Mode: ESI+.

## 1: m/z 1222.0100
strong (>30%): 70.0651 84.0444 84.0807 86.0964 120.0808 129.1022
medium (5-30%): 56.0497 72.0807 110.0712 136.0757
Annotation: By mass alone: 136.0757 C8H10NO+, 110.0712 C5H8N3+, 86.0964 C5H12N+, 84.0807 C5H10N+, 84.0444 C4H6NO+, 72.0807 C4H10N+, 70.0651 C4H8N+, 56.0497 C3H6N+. Often a marker: 136.0757 (tyrosine immonium), 110.0712 (histidine immonium), 86.0964 (leucine or isoleucine immonium); isomers are possible. Formula: undetermined. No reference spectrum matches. Eluted at 313 s.

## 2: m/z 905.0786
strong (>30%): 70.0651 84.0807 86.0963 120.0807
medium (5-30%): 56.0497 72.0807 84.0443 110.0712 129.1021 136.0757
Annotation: By mass alone: 136.0757 C8H10NO+, 110.0712 C5H8N3+, 86.0963 C5H12N+, 84.0807 C5H10N+, 84.0443 C4H6NO+, 72.0807 C4H10N+, 70.0651 C4H8N+, 56.0497 C3H6N+. Often a marker: 136.0757 (tyrosine immonium), 110.0712 (histidine immonium), 86.0963 (leucine or isoleucine immonium); isomers are possible. Formula: undetermined. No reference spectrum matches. Eluted at 314 s.

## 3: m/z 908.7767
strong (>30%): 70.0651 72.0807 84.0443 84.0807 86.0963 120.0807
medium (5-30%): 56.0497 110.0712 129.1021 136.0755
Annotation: By mass alone: 136.0755 C8H10NO+, 110.0712 C5H8N3+, 86.0963 C5H12N+, 84.0807 C5H10N+, 84.0443 C4H6NO+, 72.0807 C4H10N+, 70.0651 C4H8N+, 56.0497 C3H6N+. Often a marker: 136.0755 (tyrosine immonium), 110.0712 (histidine immonium), 86.0963 (leucine or isoleucine immonium); isomers are possible. Formula: undetermined. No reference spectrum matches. Eluted at 314 s.

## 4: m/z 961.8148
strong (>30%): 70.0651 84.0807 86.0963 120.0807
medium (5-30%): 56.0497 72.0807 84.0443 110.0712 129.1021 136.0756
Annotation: By mass alone: 136.0756 C8H10NO+, 110.0712 C5H8N3+, 86.0963 C5H12N+, 84.0807 C5H10N+, 84.0443 C4H6NO+, 72.0807 C4H10N+, 70.0651 C4H8N+, 56.0497 C3H6N+. Often a marker: 136.0756 (tyrosine immonium), 110.0712 (histidine immonium), 86.0963 (leucine or isoleucine immonium); isomers are possible. Formula: undetermined. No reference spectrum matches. Eluted at 315 s.

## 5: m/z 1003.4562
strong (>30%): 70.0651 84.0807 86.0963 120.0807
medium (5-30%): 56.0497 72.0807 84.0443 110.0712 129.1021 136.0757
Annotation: By mass alone: 136.0757 C8H10NO+, 110.0712 C5H8N3+, 86.0963 C5H12N+, 84.0807 C5H10N+, 84.0443 C4H6NO+, 72.0807 C4H10N+, 70.0651 C4H8N+, 56.0497 C3H6N+. Often a marker: 136.0757 (tyrosine immonium), 110.0712 (histidine immonium), 86.0963 (leucine or isoleucine immonium); isomers are possible. Formula: undetermined. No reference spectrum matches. Eluted at 315 s.

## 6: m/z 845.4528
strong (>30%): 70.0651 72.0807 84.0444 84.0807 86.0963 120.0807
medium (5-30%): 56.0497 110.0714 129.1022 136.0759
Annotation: By mass alone: 136.0759 C8H10NO+, 110.0714 C5H8N3+, 86.0963 C5H12N+, 84.0807 C5H10N+, 84.0444 C4H6NO+, 72.0807 C4H10N+, 70.0651 C4H8N+, 56.0497 C3H6N+. Often a marker: 136.0759 (tyrosine immonium), 110.0714 (histidine immonium), 86.0963 (leucine or isoleucine immonium); isomers are possible. Formula: undetermined. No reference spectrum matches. Eluted at 316 s.

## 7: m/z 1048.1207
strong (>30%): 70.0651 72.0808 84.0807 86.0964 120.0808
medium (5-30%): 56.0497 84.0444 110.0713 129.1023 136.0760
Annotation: By mass alone: 136.0760 C8H10NO+, 110.0713 C5H8N3+, 86.0964 C5H12N+, 84.0807 C5H10N+, 84.0444 C4H6NO+, 72.0808 C4H10N+, 70.0651 C4H8N+, 56.0497 C3H6N+. Often a marker: 136.0760 (tyrosine immonium), 110.0713 (histidine immonium), 86.0964 (leucine or isoleucine immonium); isomers are possible. Formula: undetermined. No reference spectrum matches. Eluted at 316 s.

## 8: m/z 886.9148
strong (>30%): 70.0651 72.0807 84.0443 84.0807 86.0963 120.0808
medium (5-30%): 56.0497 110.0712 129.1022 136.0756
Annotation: By mass alone: 136.0756 C8H10NO+, 110.0712 C5H8N3+, 86.0963 C5H12N+, 84.0807 C5H10N+, 84.0443 C4H6NO+, 72.0807 C4H10N+, 70.0651 C4H8N+, 56.0497 C3H6N+. Often a marker: 136.0756 (tyrosine immonium), 110.0712 (histidine immonium), 86.0963 (leucine or isoleucine immonium); isomers are possible. Formula: undetermined. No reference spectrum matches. Eluted at 316 s.

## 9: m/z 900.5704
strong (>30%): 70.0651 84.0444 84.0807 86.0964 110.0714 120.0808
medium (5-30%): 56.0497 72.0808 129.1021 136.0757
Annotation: By mass alone: 136.0757 C8H10NO+, 110.0714 C5H8N3+, 86.0964 C5H12N+, 84.0807 C5H10N+, 84.0444 C4H6NO+, 72.0808 C4H10N+, 70.0651 C4H8N+, 56.0497 C3H6N+. Often a marker: 136.0757 (tyrosine immonium), 110.0714 (histidine immonium), 86.0964 (leucine or isoleucine immonium); isomers are possible. Formula: undetermined. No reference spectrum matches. Eluted at 316 s.

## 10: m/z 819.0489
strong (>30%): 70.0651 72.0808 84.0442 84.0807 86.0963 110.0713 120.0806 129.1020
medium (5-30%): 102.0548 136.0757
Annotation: By mass alone: 136.0757 C8H10NO+, 110.0713 C5H8N3+, 102.0548 C4H8NO2+, 86.0963 C5H12N+, 84.0807 C5H10N+, 84.0442 C4H6NO+, 72.0808 C4H10N+, 70.0651 C4H8N+. Often a marker: 136.0757 (tyrosine immonium), 110.0713 (histidine immonium), 86.0963 (leucine or isoleucine immonium); isomers are possible. Formula: undetermined. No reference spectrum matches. Eluted at 317 s.

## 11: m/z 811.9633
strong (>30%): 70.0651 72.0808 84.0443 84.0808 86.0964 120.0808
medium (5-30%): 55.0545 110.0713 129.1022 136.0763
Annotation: By mass alone: 110.0713 C5H8N3+, 86.0964 C5H12N+, 84.0808 C5H10N+, 84.0443 C4H6NO+, 72.0808 C4H10N+, 70.0651 C4H8N+, 55.0545 C4H7+. Often a marker: 110.0713 (histidine immonium), 84.0808 (lysine or pipecolate immonium), 84.0443 (glutamate or glutamine fragment); isomers are possible. Formula: undetermined. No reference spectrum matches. Eluted at 318 s.

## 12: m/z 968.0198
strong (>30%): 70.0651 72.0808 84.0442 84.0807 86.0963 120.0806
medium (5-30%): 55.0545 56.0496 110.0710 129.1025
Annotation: By mass alone: 110.0710 C5H8N3+, 86.0963 C5H12N+, 84.0807 C5H10N+, 84.0442 C4H6NO+, 72.0808 C4H10N+, 70.0651 C4H8N+, 56.0496 C3H6N+, 55.0545 C4H7+. Often a marker: 110.0710 (histidine immonium), 86.0963 (leucine or isoleucine immonium), 84.0807 (lysine or pipecolate immonium); isomers are possible. Formula: undetermined. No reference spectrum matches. Eluted at 318 s.

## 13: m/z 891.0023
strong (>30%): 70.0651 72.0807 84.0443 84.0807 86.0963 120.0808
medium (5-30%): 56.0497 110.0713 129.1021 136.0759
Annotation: By mass alone: 136.0759 C8H10NO+, 110.0713 C5H8N3+, 86.0963 C5H12N+, 84.0807 C5H10N+, 84.0443 C4H6NO+, 72.0807 C4H10N+, 70.0651 C4H8N+, 56.0497 C3H6N+. Often a marker: 136.0759 (tyrosine immonium), 110.0713 (histidine immonium), 86.0963 (leucine or isoleucine immonium); isomers are possible. Formula: undetermined. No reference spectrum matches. Eluted at 318 s.

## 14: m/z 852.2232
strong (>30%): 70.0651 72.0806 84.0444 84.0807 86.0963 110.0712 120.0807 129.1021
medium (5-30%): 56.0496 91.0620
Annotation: By mass alone: 110.0712 C5H8N3+, 86.0963 C5H12N+, 84.0807 C5H10N+, 84.0444 C4H6NO+, 72.0806 C4H10N+, 70.0651 C4H8N+, 56.0496 C3H6N+. Often a marker: 110.0712 (histidine immonium), 86.0963 (leucine or isoleucine immonium), 84.0807 (lysine or pipecolate immonium); isomers are possible. Formula: undetermined. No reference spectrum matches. Eluted at 319 s.

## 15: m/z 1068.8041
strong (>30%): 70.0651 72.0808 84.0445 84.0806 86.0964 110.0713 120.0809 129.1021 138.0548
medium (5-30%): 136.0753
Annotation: By mass alone: 138.0548 C7H8NO2+, 136.0753 C8H10NO+, 110.0713 C5H8N3+, 86.0964 C5H12N+, 84.0806 C5H10N+, 84.0445 C4H6NO+, 72.0808 C4H10N+, 70.0651 C4H8N+. Often a marker: 136.0753 (tyrosine immonium), 110.0713 (histidine immonium), 86.0964 (leucine or isoleucine immonium); isomers are possible. Formula: undetermined. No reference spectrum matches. Eluted at 319 s.

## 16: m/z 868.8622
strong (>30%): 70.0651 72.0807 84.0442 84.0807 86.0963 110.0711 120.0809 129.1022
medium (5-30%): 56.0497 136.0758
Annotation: By mass alone: 136.0758 C8H10NO+, 110.0711 C5H8N3+, 86.0963 C5H12N+, 84.0807 C5H10N+, 84.0442 C4H6NO+, 72.0807 C4H10N+, 70.0651 C4H8N+, 56.0497 C3H6N+. Often a marker: 110.0711 (histidine immonium), 86.0963 (leucine or isoleucine immonium), 84.0807 (lysine or pipecolate immonium); isomers are possible. Formula: undetermined. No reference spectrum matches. Eluted at 320 s.

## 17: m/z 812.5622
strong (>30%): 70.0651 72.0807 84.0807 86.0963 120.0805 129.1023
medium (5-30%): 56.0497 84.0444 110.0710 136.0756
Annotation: By mass alone: 136.0756 C8H10NO+, 110.0710 C5H8N3+, 86.0963 C5H12N+, 84.0807 C5H10N+, 84.0444 C4H6NO+, 72.0807 C4H10N+, 70.0651 C4H8N+, 56.0497 C3H6N+. Often a marker: 136.0756 (tyrosine immonium), 110.0710 (histidine immonium), 84.0807 (lysine or pipecolate immonium); isomers are possible. Formula: undetermined. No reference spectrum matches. Eluted at 320 s.

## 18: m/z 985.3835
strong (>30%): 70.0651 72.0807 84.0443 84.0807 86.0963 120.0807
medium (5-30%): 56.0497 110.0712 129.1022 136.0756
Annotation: By mass alone: 136.0756 C8H10NO+, 110.0712 C5H8N3+, 86.0963 C5H12N+, 84.0807 C5H10N+, 84.0443 C4H6NO+, 72.0807 C4H10N+, 70.0651 C4H8N+, 56.0497 C3H6N+. Often a marker: 136.0756 (tyrosine immonium), 110.0712 (histidine immonium), 86.0963 (leucine or isoleucine immonium); isomers are possible. Formula: undetermined. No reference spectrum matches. Eluted at 321 s.

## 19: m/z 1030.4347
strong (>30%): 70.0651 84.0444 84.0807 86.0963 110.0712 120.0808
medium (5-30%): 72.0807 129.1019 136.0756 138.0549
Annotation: By mass alone: 138.0549 C7H8NO2+, 136.0756 C8H10NO+, 110.0712 C5H8N3+, 86.0963 C5H12N+, 84.0807 C5H10N+, 84.0444 C4H6NO+, 72.0807 C4H10N+, 70.0651 C4H8N+. Often a marker: 136.0756 (tyrosine immonium), 110.0712 (histidine immonium), 86.0963 (leucine or isoleucine immonium); isomers are possible. Formula: undetermined. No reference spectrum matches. Eluted at 321 s.

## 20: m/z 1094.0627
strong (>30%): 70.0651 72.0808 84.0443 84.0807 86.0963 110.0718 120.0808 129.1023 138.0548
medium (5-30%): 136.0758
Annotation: By mass alone: 138.0548 C7H8NO2+, 136.0758 C8H10NO+, 86.0963 C5H12N+, 84.0807 C5H10N+, 84.0443 C4H6NO+, 72.0808 C4H10N+, 70.0651 C4H8N+. Often a marker: 136.0758 (tyrosine immonium), 86.0963 (leucine or isoleucine immonium), 84.0807 (lysine or pipecolate immonium); isomers are possible. Formula: undetermined. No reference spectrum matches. Eluted at 321 s.

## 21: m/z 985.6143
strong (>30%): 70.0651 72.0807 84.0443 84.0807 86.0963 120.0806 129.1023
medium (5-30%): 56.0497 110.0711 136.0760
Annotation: By mass alone: 136.0760 C8H10NO+, 110.0711 C5H8N3+, 86.0963 C5H12N+, 84.0807 C5H10N+, 84.0443 C4H6NO+, 72.0807 C4H10N+, 70.0651 C4H8N+, 56.0497 C3H6N+. Often a marker: 136.0760 (tyrosine immonium), 110.0711 (histidine immonium), 86.0963 (leucine or isoleucine immonium); isomers are possible. Formula: undetermined. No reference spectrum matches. Eluted at 321 s.

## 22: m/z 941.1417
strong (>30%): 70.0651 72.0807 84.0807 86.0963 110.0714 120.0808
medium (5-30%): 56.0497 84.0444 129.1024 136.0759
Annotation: By mass alone: 136.0759 C8H10NO+, 110.0714 C5H8N3+, 86.0963 C5H12N+, 84.0807 C5H10N+, 84.0444 C4H6NO+, 72.0807 C4H10N+, 70.0651 C4H8N+, 56.0497 C3H6N+. Often a marker: 136.0759 (tyrosine immonium), 110.0714 (histidine immonium), 86.0963 (leucine or isoleucine immonium); isomers are possible. Formula: undetermined. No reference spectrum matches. Eluted at 322 s.

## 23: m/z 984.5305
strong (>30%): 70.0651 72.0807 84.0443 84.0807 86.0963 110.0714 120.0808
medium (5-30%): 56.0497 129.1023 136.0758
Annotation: By mass alone: 136.0758 C8H10NO+, 110.0714 C5H8N3+, 86.0963 C5H12N+, 84.0807 C5H10N+, 84.0443 C4H6NO+, 72.0807 C4H10N+, 70.0651 C4H8N+, 56.0497 C3H6N+. Often a marker: 136.0758 (tyrosine immonium), 110.0714 (histidine immonium), 86.0963 (leucine or isoleucine immonium); isomers are possible. Formula: undetermined. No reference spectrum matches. Eluted at 322 s.

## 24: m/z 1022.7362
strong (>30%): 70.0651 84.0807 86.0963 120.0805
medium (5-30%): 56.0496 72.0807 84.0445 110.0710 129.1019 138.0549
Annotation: By mass alone: 138.0549 C7H8NO2+, 110.0710 C5H8N3+, 86.0963 C5H12N+, 84.0807 C5H10N+, 84.0445 C4H6NO+, 72.0807 C4H10N+, 70.0651 C4H8N+, 56.0496 C3H6N+. Often a marker: 110.0710 (histidine immonium), 86.0963 (leucine or isoleucine immonium), 84.0807 (lysine or pipecolate immonium); isomers are possible. Formula: undetermined. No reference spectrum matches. Eluted at 323 s.

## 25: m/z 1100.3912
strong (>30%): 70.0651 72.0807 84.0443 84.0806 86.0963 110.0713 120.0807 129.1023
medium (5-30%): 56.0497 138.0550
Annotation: By mass alone: 138.0550 C7H8NO2+, 110.0713 C5H8N3+, 86.0963 C5H12N+, 84.0806 C5H10N+, 84.0443 C4H6NO+, 72.0807 C4H10N+, 70.0651 C4H8N+, 56.0497 C3H6N+. Often a marker: 110.0713 (histidine immonium), 86.0963 (leucine or isoleucine immonium), 84.0806 (lysine or pipecolate immonium); isomers are possible. Formula: undetermined. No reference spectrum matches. Eluted at 323 s.

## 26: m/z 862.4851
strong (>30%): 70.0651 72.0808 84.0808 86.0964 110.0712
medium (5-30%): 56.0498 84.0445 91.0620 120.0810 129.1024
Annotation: By mass alone: 110.0712 C5H8N3+, 86.0964 C5H12N+, 84.0808 C5H10N+, 84.0445 C4H6NO+, 72.0808 C4H10N+, 70.0651 C4H8N+, 56.0498 C3H6N+. Often a marker: 110.0712 (histidine immonium), 86.0964 (leucine or isoleucine immonium), 84.0808 (lysine or pipecolate immonium); isomers are possible. Formula: undetermined. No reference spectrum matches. Eluted at 325 s.

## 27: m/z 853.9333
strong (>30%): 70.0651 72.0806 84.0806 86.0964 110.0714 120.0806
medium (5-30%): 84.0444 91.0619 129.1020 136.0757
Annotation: By mass alone: 136.0757 C8H10NO+, 110.0714 C5H8N3+, 86.0964 C5H12N+, 84.0806 C5H10N+, 84.0444 C4H6NO+, 72.0806 C4H10N+, 70.0651 C4H8N+. Often a marker: 136.0757 (tyrosine immonium), 110.0714 (histidine immonium), 86.0964 (leucine or isoleucine immonium); isomers are possible. Formula: undetermined. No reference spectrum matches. Eluted at 325 s.

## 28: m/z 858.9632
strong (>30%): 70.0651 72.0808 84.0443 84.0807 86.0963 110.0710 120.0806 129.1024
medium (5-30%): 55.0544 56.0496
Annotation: By mass alone: 110.0710 C5H8N3+, 86.0963 C5H12N+, 84.0807 C5H10N+, 84.0443 C4H6NO+, 72.0808 C4H10N+, 70.0651 C4H8N+, 56.0496 C3H6N+, 55.0544 C4H7+. Often a marker: 110.0710 (histidine immonium), 86.0963 (leucine or isoleucine immonium), 84.0807 (lysine or pipecolate immonium); isomers are possible. Formula: undetermined. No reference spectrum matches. Eluted at 326 s.

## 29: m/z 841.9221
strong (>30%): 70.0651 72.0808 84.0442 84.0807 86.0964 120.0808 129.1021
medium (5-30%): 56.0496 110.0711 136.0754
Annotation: By mass alone: 136.0754 C8H10NO+, 110.0711 C5H8N3+, 86.0964 C5H12N+, 84.0807 C5H10N+, 84.0442 C4H6NO+, 72.0808 C4H10N+, 70.0651 C4H8N+, 56.0496 C3H6N+. Often a marker: 136.0754 (tyrosine immonium), 110.0711 (histidine immonium), 86.0964 (leucine or isoleucine immonium); isomers are possible. Formula: undetermined. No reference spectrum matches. Eluted at 327 s.

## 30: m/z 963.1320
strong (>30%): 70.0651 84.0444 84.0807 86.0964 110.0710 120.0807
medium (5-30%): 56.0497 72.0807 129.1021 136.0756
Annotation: By mass alone: 136.0756 C8H10NO+, 110.0710 C5H8N3+, 86.0964 C5H12N+, 84.0807 C5H10N+, 84.0444 C4H6NO+, 72.0807 C4H10N+, 70.0651 C4H8N+, 56.0497 C3H6N+. Often a marker: 136.0756 (tyrosine immonium), 110.0710 (histidine immonium), 86.0964 (leucine or isoleucine immonium); isomers are possible. Formula: undetermined. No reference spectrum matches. Eluted at 328 s.

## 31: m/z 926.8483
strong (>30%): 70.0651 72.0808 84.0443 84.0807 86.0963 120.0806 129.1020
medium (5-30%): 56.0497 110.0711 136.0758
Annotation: By mass alone: 136.0758 C8H10NO+, 110.0711 C5H8N3+, 86.0963 C5H12N+, 84.0807 C5H10N+, 84.0443 C4H6NO+, 72.0808 C4H10N+, 70.0651 C4H8N+, 56.0497 C3H6N+. Often a marker: 136.0758 (tyrosine immonium), 110.0711 (histidine immonium), 86.0963 (leucine or isoleucine immonium); isomers are possible. Formula: undetermined. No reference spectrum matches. Eluted at 329 s.

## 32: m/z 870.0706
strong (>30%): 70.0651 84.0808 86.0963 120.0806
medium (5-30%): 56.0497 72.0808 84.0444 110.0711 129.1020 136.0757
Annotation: By mass alone: 136.0757 C8H10NO+, 110.0711 C5H8N3+, 86.0963 C5H12N+, 84.0808 C5H10N+, 84.0444 C4H6NO+, 72.0808 C4H10N+, 70.0651 C4H8N+, 56.0497 C3H6N+. Often a marker: 110.0711 (histidine immonium), 86.0963 (leucine or isoleucine immonium), 84.0808 (lysine or pipecolate immonium); isomers are possible. Formula: undetermined. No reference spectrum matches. Eluted at 334 s.

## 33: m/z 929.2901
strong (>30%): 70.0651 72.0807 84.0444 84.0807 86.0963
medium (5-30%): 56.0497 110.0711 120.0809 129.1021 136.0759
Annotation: By mass alone: 136.0759 C8H10NO+, 110.0711 C5H8N3+, 86.0963 C5H12N+, 84.0807 C5H10N+, 84.0444 C4H6NO+, 72.0807 C4H10N+, 70.0651 C4H8N+, 56.0497 C3H6N+. Often a marker: 136.0759 (tyrosine immonium), 110.0711 (histidine immonium), 86.0963 (leucine or isoleucine immonium); isomers are possible. Formula: undetermined. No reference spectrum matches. Eluted at 337 s.

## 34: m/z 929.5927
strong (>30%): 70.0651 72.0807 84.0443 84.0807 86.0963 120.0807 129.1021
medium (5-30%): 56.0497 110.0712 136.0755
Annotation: By mass alone: 136.0755 C8H10NO+, 110.0712 C5H8N3+, 86.0963 C5H12N+, 84.0807 C5H10N+, 84.0443 C4H6NO+, 72.0807 C4H10N+, 70.0651 C4H8N+, 56.0497 C3H6N+. Often a marker: 136.0755 (tyrosine immonium), 110.0712 (histidine immonium), 86.0963 (leucine or isoleucine immonium); isomers are possible. Formula: undetermined. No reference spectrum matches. Eluted at 341 s.

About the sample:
Source: Mus musculus
Mass spectrometer: Q Exactive
Study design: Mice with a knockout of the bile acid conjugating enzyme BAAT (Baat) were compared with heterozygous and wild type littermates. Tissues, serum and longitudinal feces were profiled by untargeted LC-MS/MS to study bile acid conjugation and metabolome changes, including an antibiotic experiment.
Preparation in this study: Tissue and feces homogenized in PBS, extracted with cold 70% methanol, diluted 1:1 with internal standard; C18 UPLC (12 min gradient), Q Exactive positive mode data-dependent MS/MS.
Sample: extract: 70% methanol
Title: BAAT knockout mouse metabolome
